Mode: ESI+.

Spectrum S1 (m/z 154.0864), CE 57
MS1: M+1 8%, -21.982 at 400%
56.050 318 C3H6N+; 67.055 297 C5H7+; 80.050 276 C5H6N+; 84.081 5425 C5H10N+; 95.050 225 C6H7O+; 108.081 1329 C7H10N+; 109.053 525; 124.076 717 C7H10NO+; 126.092 308 C7H12NO+; 126.103 449
136.076 2656 C8H10NO+; 154.086 10000 C8H12NO2+ (precursor)
C8H12NO2+; most likely C8H11NO2 as [M+H]+. No structure assigned. (p = 0.71). Retention time: 1.5 min.

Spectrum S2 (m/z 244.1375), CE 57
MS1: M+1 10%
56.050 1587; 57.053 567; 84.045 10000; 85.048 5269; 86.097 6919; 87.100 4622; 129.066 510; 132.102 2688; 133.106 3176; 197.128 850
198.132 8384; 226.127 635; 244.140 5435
Composition C11H19N2O4+; not identified further. What was isolated is the M+1 isotope of that ion. Retention time: 1.5 min.

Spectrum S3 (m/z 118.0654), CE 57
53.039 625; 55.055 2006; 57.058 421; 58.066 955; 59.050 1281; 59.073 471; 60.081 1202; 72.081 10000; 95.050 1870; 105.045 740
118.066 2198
Composition C8H8N+; not identified further. A better scan would help confirm this. Some main peaks are unassigned, so the spectrum may be mixed. The spectrum may be mixed. Retention time: 1.6 min.

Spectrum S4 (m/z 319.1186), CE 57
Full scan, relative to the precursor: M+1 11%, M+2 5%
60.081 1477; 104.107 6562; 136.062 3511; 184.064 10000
Formula candidates: C10H19N6O4S+ (93% of fragment height). Fragments with one fitting formula: 136.062 C5H6N5+, 104.107 C5H14NO+, 60.081 C3H10N+. Retention time: 1.6 min.

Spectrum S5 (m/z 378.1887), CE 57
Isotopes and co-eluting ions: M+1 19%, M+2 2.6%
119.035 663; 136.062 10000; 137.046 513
Tentative composition C18H29NNaO6+. Another ion of the same compound would help confirm this. Some main peaks are unassigned, so the spectrum may be mixed. Retention time: 1.6 min.

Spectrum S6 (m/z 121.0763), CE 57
52.019 154 C3H2N+; 66.034 539 C4H4N+; 93.045 577 C5H5N2+; 94.066 165 C6H8N+; 97.040 273; 104.058 104; 111.056 1115; 121.076 10000 C7H9N2+ (precursor)
Tentative composition C7H9N2+. (p = 0.78). Retention time: 1.6 min.
Ranked candidates for C7H10N2O [M+H-H2O]+: 3-pyrazin-2-ylpropan-1-ol, OCCCc1cnccn1 21%; none of these 79%

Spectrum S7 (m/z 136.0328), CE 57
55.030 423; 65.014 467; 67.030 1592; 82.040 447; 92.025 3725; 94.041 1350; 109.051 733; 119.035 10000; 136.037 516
No confident match or formula. The spectrum may be mixed. Retention time: 1.6 min.

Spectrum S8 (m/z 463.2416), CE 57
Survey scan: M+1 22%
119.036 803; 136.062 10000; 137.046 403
Formula candidates: C20H31N8O5+ (94% of fragment height). Fragments with one fitting formula: 136.062 C5H6N5+, 119.036 C5H3N4+. Retention time: 1.6 min.

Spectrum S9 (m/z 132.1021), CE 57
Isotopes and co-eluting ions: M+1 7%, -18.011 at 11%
69.070 523 C5H9+; 86.097 10000 C5H12N+
Tentatively Isoleucine, CCC(C)C(N)C(=O)O or a related isomer (C6H13NO2, [M+H]+). Likely class: Carboxylic acids and derivatives. (p = 0.53). Retention time: 1.6 min.
Ranked candidates for C6H13NO2 [M+H]+: Isoleucine, CCC(C)C(N)C(=O)O 53%; Leucine, CC(C)CC(N)C(=O)O 9%; Norleucine, CCCCC(N)C(=O)O 3%; none of these 35%

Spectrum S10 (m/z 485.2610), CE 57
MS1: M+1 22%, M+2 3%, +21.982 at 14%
56.050 710 C3H6N+; 84.045 5869 C4H6NO+; 86.097 6338 C5H12N+; 129.066 489 C5H9N2O2+; 132.102 2590 C6H14NO2+; 197.129 2549 C10H17N2O2+; 225.124 405 C11H17N2O3+; 243.134 10000 C11H19N2O4+
Tentative composition C22H37N4O8+. Likely class: Carboxylic acids and derivatives. (p = 0.90). Retention time: 1.6 min.

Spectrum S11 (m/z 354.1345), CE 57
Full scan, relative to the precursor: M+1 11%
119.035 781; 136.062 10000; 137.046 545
Fragments with one fitting formula: 137.046 C5H5N4O+, 136.062 C5H6N5+, 119.035 C5H3N4+. Retention time: 1.6 min.

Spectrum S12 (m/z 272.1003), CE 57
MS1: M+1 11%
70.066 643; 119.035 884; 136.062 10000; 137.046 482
Fragments with one fitting formula: 136.062 C5H6N5+, 119.035 C5H3N4+, 70.066 C4H8N+. Retention time: 1.7 min.

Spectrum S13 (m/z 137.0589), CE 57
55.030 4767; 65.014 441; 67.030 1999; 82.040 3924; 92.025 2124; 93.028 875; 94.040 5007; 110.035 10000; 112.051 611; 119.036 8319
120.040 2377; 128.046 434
Fragments with one fitting formula: 110.035 C4H4N3O+, 94.040 C4H4N3+, 92.025 C4H2N3+, 82.040 C3H4N3+, 67.030 C3H3N2+. The spectrum may be mixed. Retention time: 1.7 min.

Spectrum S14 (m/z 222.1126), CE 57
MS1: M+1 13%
79.055 447 C6H7+; 91.055 1848 C7H7+; 103.055 726 C8H7+; 117.058 420; 118.065 1710 C8H8N+; 119.073 2800 C8H9N+•; 143.073 662; 158.097 2695 C11H12N+; 176.107 10000 C11H14NO+; 222.112 1537 C12H16NO3+ (precursor)
[M+H]+ of C12H15NO3; best candidate, uncertain: 2-(2-oxopropylamino)-3-phenylpropanoic acid, CC(=O)CNC(Cc1ccccc1)C(=O)O. Likely class: Carboxylic acids and derivatives. (p = 0.65). Retention time: 1.7 min.
Ranked candidates for C12H15NO3 [M+H]+: 2-(2-oxopropylamino)-3-phenylpropanoic acid, CC(=O)CNC(Cc1ccccc1)C(=O)O 65%; none of these 35%

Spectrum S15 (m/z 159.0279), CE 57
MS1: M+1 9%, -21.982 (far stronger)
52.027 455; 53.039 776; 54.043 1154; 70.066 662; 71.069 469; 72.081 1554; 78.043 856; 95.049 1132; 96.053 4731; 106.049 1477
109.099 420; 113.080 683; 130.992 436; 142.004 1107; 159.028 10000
Composition C5H4N4NaO+; not identified further. Another ion of the same compound would help confirm this. Retention time: 1.7 min.

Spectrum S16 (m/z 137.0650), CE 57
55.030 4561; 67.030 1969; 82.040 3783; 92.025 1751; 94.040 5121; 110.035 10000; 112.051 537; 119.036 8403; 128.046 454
Tentative composition C5H6N5+. What was isolated is the M+1 isotope of that ion. (p = 0.83) The spectrum may be mixed. Retention time: 1.7 min.

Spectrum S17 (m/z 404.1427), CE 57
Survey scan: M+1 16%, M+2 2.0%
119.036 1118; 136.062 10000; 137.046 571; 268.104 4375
Formula candidates: C15H18N9O5+ (100% of fragment height). The first would be C15H17N9O5 as [M+H]+. If C15H18N9O5+: main product ions: 268.104 C10H14N5O4+, 137.046 C5H5N4O+, 136.062 C5H6N5+, 119.036 C5H3N4+. Retention time: 1.7 min.

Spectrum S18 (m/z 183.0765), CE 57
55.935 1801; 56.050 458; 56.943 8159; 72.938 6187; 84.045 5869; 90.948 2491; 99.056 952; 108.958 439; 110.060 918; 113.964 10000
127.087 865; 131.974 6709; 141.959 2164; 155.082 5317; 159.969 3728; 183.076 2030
Composition C8H11N2O3+; not identified further. Another ion of the same compound would help confirm this. Some main peaks are unassigned, so the spectrum may be mixed. The spectrum may be mixed. Retention time: 1.7 min.

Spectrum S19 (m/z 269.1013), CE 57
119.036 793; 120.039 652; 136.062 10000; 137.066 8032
Fragments with one fitting formula: 136.062 C5H6N5+, 119.036 C5H3N4+. The spectrum may be mixed. Retention time: 1.7 min.

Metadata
MS platform: Thermo Q Exactive HF hybrid Orbitrap
Run details: material: bacterial growth medium; medium: Brain Heart Infusion; run type: medium control; dose: 20 µM; treatment: Praziquantel
Project: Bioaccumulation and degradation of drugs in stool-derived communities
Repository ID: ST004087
